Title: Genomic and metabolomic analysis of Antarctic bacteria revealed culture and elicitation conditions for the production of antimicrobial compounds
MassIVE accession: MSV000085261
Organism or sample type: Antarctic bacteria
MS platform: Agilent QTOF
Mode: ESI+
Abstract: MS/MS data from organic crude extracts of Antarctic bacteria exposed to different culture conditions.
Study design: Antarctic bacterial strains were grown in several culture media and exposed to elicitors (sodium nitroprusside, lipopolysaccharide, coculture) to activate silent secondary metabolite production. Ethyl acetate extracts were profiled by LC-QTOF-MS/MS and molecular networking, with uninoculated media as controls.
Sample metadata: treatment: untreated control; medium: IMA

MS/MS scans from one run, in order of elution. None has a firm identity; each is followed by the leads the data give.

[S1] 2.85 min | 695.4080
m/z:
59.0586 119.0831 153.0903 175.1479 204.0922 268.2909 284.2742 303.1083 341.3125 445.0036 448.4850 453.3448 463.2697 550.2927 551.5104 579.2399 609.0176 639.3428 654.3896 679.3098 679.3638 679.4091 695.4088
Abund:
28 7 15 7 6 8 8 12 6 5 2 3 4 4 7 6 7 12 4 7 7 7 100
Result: Mass differences fit C4H8 to 639.3428. Low-mass fragments fit 59.0586 C2H7N2+.

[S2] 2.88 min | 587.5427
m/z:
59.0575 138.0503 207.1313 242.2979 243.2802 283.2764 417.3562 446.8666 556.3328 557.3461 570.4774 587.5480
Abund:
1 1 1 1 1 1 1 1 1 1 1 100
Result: The ion is C36H72N2NaO2+. Another ion of the same compound would help confirm this.

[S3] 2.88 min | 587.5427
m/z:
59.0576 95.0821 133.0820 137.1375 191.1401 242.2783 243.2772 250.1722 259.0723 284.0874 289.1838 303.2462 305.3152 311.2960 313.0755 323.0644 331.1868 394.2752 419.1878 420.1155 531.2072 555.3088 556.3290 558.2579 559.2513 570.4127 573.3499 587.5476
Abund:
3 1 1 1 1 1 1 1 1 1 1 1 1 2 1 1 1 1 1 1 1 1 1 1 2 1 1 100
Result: The ion is C36H72N2NaO2+. Another ion of the same compound would help confirm this.

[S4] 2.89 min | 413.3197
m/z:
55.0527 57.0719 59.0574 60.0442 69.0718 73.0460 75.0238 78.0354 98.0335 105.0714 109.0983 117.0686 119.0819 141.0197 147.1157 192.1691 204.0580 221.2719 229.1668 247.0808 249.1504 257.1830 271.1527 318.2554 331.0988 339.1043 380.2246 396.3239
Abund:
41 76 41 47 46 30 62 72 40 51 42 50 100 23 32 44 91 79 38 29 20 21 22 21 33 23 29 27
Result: Low-mass fragments fit 60.0442 C2H6NO+, 55.0527 C4H7+.

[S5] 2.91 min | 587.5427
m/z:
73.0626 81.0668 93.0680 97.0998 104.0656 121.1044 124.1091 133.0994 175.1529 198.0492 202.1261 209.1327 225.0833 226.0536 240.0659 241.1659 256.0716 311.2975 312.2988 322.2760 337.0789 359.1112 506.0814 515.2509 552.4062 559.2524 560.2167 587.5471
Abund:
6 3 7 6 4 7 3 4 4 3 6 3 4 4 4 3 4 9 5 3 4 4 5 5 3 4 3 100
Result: Ion formula probably C36H72N2NaO2+. Another ion of the same compound would help confirm this.

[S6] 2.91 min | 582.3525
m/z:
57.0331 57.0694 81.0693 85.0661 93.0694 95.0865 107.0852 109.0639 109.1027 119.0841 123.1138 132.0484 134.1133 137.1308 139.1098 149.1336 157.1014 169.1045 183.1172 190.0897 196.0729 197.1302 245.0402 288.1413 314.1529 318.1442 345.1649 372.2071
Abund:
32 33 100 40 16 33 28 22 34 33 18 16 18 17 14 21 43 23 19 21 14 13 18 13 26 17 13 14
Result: Low-mass fragments fit 157.1014 C12H13+, 149.1336 C11H17+, 95.0865 C7H11+, 85.0661 C5H9O+, 57.0694 C4H9+, 57.0331 C3H5O+.

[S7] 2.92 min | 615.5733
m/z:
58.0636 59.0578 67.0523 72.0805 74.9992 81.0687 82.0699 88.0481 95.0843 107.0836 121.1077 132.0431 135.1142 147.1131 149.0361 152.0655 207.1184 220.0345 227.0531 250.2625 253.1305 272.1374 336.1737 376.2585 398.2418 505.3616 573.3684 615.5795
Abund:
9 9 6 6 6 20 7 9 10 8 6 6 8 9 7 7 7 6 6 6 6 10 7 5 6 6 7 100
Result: Low-mass fragments fit 72.0805 C4H10N+, 58.0636 C3H8N+.

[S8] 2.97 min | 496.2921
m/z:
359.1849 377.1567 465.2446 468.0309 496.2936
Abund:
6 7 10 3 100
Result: Ion formula probably C28H44NNaO3P+. Another ion of the same compound would help confirm this.

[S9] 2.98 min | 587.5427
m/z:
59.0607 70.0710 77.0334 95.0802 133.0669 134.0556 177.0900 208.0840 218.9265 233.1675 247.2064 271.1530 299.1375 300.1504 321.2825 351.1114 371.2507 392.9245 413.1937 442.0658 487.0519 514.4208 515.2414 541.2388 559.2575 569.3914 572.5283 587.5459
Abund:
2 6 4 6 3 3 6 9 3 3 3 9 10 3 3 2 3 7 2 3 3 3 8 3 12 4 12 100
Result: The ion is C36H72N2NaO2+. Another ion of the same compound would help confirm this.

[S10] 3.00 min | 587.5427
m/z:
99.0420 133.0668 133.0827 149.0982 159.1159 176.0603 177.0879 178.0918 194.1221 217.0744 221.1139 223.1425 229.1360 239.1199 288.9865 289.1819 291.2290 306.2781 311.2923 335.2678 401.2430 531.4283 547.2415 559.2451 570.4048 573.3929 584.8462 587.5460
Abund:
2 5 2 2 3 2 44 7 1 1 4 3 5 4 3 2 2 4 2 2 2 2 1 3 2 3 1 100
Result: Ion formula probably C36H72N2NaO2+. Another ion of the same compound would help confirm this.
Peak assignments: m/z 159.1159 C12H15+; m/z 177.0879 C9H14NaO2+; m/z 311.2923 C20H39O2+; m/z 587.5460 precursor

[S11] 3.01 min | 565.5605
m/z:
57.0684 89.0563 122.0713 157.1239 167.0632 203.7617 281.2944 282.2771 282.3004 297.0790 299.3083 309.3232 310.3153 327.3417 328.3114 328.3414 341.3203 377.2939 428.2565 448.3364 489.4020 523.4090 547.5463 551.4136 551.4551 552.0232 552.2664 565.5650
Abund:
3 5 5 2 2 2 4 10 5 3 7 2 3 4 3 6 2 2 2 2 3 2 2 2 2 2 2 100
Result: The ion is C36H73N2O2+. This scan alone may not settle the call.

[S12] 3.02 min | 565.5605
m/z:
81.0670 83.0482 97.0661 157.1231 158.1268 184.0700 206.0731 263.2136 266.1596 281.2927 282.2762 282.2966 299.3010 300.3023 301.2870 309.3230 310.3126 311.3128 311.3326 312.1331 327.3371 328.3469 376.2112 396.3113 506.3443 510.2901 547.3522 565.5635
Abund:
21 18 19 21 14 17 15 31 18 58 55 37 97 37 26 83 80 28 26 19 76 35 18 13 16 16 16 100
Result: The ion is C36H73N2O2+. This scan alone may not settle the call.
Peak assignments: m/z 83.0482 C5H7O+; m/z 97.0661 C6H9O+; m/z 157.1231 C9H17O2+; m/z 281.2927 C18H37N2+; m/z 282.2762 C18H36NO+; m/z 309.3230 C20H41N2+; m/z 310.3126 C20H40NO+; m/z 311.3326 C21H43O+; m/z 327.3371 C20H43N2O+; m/z 565.5635 precursor

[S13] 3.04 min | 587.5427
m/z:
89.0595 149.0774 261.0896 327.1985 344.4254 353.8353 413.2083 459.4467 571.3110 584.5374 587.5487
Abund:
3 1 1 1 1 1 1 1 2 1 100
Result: Ion formula probably C36H72N2NaO2+. Another ion of the same compound would help confirm this.

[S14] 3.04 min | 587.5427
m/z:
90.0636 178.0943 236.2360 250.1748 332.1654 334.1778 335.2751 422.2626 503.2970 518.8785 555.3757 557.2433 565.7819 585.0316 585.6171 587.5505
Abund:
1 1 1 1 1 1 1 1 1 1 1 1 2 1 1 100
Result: The ion is C36H72N2NaO2+. Another ion of the same compound would help confirm this.

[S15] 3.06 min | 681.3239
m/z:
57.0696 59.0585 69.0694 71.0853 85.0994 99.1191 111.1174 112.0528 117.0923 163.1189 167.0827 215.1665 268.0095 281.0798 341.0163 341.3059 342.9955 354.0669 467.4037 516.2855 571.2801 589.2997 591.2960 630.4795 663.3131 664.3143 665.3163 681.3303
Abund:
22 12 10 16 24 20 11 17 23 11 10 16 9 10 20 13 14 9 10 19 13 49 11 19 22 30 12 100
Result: Mass differences fit H2O to 663.3131. Low-mass fragments fit 111.1174 C8H15+, 85.0994 C6H13+, 71.0853 C5H11+, 69.0694 C5H9+, 59.0585 C2H7N2+, 57.0696 C4H9+.

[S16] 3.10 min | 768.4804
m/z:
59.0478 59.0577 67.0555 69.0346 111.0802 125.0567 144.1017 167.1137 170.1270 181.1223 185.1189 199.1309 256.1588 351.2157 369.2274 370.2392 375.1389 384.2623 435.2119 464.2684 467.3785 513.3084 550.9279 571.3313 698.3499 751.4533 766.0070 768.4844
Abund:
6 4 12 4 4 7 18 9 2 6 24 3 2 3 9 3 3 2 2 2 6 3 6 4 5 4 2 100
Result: Ion formula probably C41H70NO12+.
Peak assignments: m/z 59.0478 C3H7O+; m/z 67.0555 C5H7+; m/z 69.0346 C4H5O+; m/z 111.0802 C7H11O+; m/z 181.1223 C11H17O2+; m/z 199.1309 C11H19O3+; m/z 351.2157 C20H31O5+; m/z 369.2274 C20H33O6+; m/z 513.3084 C27H45O9+; m/z 751.4533 C41H67O12+; m/z 768.4844 precursor

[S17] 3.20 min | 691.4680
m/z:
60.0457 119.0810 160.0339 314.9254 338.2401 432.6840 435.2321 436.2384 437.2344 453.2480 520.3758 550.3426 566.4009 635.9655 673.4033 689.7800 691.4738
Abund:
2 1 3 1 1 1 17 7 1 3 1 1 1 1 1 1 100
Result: Ion formula probably C40H65O9+. The selected precursor is its M+2 isotope peak.

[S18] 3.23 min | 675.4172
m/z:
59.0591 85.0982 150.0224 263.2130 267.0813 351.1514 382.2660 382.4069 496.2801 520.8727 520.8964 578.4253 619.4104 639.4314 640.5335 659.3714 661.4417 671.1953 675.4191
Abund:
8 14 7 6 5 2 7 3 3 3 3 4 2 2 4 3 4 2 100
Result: Ion formula probably C40H60NaO7+. This scan alone may not settle the call.

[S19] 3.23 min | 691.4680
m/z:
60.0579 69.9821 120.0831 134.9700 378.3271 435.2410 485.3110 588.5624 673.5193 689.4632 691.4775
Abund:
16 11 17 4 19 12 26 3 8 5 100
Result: Ion formula probably C40H65O9+. The selected precursor is its M+2 isotope peak.
